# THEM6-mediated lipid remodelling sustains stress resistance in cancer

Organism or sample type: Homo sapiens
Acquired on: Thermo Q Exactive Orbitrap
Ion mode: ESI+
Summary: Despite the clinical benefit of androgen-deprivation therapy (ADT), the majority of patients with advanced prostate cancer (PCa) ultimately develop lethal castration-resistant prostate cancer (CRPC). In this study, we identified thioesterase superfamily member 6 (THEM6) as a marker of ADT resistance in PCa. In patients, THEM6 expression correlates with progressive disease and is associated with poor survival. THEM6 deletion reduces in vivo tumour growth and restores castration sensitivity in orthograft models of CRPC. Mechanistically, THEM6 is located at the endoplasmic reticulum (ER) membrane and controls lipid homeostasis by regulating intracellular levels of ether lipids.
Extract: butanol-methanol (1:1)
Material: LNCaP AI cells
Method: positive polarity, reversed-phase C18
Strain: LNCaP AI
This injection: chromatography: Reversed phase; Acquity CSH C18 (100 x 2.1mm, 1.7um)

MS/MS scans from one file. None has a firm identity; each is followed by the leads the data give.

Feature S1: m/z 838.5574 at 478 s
653.5508;999
230.8486;127
184.0738;170 C5H15NO4P+
84.5323;121
82.7818;107
73.7136;99
Interpretation: Probably PS 40:5, C46H80NO10P, as [M+H]+. A better scan would help confirm this.

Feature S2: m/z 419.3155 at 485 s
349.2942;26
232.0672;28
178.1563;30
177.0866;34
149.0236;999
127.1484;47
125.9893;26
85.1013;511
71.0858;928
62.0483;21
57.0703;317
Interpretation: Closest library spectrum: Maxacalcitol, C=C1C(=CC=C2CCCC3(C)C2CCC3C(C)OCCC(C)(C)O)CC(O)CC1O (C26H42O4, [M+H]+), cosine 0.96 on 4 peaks; too weak to name it. Tentative formulas, best first: C26H43O4+ (score 0.87, explains 78%). The first would be C26H42O4 as [M+H]+. Assuming C26H43O4+: peaks explained: 149.0236 C8H5O3+, 127.1484 C9H19+, 85.1013 C6H13+, 71.0858 C5H11+, 57.0703 C4H9+.

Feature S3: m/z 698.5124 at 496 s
557.4950;56 C37H65O3+
460.1930;42
433.3081;39
364.2614;387 C18H39NO4P+
335.2581;999 C21H35O3+
299.9857;39
279.2679;60 C19H35O+
243.2114;171 C18H27+
177.1642;80 C13H21+
159.1172;50 C12H15+
135.1170;62 C10H15+
129.0550;58 C6H9O3+
121.1015;38
119.0857;75 C9H11+
107.0858;82 C8H11+
95.0858;61 C7H11+
93.0701;58 C7H9+
81.0700;74 C6H9+
79.0542;57 C6H7+
75.9448;39
67.0543;47 C5H7+
50.0770;36
Interpretation: Tentatively the lipid PE O-34:4 (C39H72NO7P, [M+H]+).
